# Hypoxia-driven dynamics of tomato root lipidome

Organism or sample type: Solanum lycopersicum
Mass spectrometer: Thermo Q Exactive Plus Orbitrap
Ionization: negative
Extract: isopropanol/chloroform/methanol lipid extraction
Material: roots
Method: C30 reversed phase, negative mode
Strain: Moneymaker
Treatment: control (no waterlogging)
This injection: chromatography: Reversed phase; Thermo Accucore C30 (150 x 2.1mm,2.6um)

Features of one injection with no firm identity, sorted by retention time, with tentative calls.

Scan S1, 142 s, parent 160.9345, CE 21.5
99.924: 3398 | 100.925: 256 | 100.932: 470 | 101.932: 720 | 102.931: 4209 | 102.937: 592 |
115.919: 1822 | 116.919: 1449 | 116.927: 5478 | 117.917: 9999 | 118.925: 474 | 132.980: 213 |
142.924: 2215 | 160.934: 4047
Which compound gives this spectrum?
Likely inorganic or metal-containing ion. The spectrum may be mixed.

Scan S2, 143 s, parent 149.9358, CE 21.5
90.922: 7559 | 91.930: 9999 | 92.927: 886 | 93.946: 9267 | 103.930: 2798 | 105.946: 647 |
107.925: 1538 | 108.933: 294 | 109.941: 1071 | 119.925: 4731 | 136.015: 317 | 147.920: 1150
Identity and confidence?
Likely inorganic or metal-containing ion.

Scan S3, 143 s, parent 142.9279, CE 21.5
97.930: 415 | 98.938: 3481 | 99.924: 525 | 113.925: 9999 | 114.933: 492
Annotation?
Likely inorganic or metal-containing ion.

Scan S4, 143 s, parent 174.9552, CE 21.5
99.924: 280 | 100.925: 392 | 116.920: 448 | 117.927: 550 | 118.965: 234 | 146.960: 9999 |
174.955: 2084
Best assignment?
Likely inorganic or metal-containing ion.

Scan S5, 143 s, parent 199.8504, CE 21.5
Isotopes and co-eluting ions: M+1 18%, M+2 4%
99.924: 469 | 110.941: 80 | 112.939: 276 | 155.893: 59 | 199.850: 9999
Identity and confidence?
Likely inorganic or metal-containing ion.

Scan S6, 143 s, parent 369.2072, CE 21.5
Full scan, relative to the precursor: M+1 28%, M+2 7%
163.032: 188 | 177.092: 106 C11H13O2- | 179.107: 106 C11H15O2- | 305.212: 130 | 312.136: 108 C19H20O4-• | 323.221: 68 |
351.197: 412 C23H27O3- (H2O lost) | 354.184: 555 C22H26O4-• | 369.207: 9999 C23H29O4- precursor
Best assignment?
Ion C23H29O4-, likely [M-H]- of C23H30O4; structure open.

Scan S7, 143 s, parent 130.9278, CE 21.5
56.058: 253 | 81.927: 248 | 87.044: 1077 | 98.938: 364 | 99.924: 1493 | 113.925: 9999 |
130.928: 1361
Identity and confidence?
Likely inorganic or metal-containing ion.

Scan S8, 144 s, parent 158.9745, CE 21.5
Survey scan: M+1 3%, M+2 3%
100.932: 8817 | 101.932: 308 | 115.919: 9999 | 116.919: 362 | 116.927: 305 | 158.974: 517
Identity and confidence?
Likely inorganic or metal-containing ion.

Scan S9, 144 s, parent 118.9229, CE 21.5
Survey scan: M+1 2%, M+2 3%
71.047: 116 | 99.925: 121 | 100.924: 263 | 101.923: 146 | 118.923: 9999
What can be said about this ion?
Likely inorganic or metal-containing ion.

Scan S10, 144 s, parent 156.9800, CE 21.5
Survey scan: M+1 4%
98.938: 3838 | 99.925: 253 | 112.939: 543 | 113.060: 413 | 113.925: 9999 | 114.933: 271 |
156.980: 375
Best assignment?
Likely inorganic or metal-containing ion.

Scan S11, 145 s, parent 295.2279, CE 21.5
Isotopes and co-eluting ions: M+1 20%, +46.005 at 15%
129.054: 153 | 171.102: 228 | 195.138: 348 C12H19O2- | 238.066: 270 | 251.201: 89 C16H27O2- (C2H4O lost) | 277.184: 73 |
277.217: 740 C18H29O2- (H2O lost) | 295.228: 9999 C18H31O3- precursor
Best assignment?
Likely the lipid FA 18:2;O (C18H32O3, [M-H]-).

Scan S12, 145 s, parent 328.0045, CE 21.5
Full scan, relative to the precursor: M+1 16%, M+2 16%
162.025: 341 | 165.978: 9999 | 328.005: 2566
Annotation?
Likely inorganic or metal-containing ion. A better scan would help confirm this.

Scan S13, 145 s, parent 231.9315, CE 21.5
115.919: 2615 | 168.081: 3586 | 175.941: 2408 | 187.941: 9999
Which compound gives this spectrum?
Likely inorganic or metal-containing ion. The spectrum may be mixed.

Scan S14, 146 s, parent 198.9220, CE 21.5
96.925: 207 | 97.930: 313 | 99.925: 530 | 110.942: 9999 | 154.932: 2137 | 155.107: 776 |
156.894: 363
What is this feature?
Likely inorganic or metal-containing ion.

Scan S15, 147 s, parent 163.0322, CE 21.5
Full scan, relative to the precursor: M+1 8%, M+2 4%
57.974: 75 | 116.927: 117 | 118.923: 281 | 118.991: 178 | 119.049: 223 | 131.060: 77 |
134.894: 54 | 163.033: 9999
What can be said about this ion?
Likely inorganic or metal-containing ion. A better scan would help confirm this.

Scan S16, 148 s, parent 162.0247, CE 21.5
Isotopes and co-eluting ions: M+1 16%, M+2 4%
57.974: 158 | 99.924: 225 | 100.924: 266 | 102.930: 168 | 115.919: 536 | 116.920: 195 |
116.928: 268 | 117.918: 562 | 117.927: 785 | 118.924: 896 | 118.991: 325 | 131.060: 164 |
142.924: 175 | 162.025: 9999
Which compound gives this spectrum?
Likely inorganic or metal-containing ion.

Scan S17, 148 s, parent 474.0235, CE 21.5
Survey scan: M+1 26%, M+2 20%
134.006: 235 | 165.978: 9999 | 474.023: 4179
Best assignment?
Likely inorganic or metal-containing ion. A better scan would help confirm this.

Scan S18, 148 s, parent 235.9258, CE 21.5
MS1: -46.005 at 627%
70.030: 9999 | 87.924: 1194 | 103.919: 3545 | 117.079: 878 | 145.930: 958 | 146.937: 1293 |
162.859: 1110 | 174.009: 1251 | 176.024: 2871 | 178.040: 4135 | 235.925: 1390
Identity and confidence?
Likely inorganic or metal-containing ion. A better scan would help confirm this.

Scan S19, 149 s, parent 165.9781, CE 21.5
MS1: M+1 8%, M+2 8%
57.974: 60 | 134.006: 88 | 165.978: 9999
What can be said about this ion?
Likely inorganic or metal-containing ion. A better scan would help confirm this.

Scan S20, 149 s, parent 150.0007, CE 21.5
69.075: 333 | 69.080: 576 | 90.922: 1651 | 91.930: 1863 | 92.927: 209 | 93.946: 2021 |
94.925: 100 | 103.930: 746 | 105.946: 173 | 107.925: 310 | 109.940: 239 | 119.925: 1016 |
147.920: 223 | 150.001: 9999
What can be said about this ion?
Likely inorganic or metal-containing ion. The spectrum may be mixed.

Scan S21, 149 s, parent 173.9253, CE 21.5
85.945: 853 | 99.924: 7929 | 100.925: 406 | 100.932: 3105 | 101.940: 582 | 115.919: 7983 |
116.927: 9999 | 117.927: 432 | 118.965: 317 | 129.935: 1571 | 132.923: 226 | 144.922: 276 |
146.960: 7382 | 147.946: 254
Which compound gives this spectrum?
Likely inorganic or metal-containing ion.

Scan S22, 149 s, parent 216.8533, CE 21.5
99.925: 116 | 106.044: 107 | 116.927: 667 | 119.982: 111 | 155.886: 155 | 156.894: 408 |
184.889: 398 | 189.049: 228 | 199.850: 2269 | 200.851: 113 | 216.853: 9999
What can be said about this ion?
Likely inorganic or metal-containing ion.

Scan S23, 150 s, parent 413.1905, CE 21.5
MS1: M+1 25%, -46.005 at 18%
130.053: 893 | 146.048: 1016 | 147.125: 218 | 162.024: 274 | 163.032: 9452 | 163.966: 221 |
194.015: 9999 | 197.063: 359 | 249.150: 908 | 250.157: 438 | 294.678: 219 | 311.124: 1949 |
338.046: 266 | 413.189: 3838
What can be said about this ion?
Best ion formula, uncertain: C23H29N2O3S-.

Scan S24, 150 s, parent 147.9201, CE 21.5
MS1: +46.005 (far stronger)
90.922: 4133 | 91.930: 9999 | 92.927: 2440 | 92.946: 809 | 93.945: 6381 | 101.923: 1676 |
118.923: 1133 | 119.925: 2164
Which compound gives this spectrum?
Likely inorganic or metal-containing ion.

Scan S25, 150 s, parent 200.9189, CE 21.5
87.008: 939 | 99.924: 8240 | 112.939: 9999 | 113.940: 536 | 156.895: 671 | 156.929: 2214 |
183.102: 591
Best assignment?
Likely inorganic or metal-containing ion. The spectrum may be mixed.

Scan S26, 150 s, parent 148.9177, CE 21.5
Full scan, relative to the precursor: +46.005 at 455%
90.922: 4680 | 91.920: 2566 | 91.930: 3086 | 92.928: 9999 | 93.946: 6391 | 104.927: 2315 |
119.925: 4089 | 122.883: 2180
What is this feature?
Likely inorganic or metal-containing ion.

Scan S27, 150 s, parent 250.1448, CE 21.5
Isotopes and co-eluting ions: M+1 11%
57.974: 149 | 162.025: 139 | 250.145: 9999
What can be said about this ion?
Likely inorganic or metal-containing ion. A better scan would help confirm this.

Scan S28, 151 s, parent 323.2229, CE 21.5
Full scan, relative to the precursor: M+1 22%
305.212: 9999 C19H29O3- (H2O lost) | 323.223: 4563 C19H31O4- precursor
What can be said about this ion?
Ion C19H31O4-, likely [M-H]- of C19H32O4; structure open.

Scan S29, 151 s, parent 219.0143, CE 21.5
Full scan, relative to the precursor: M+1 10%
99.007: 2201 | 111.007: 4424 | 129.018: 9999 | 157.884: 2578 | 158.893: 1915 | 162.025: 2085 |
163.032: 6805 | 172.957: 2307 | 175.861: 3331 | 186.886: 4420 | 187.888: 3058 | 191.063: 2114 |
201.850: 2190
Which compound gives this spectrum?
Best ion formula, uncertain: C7H7O8-. A better scan would help confirm this.
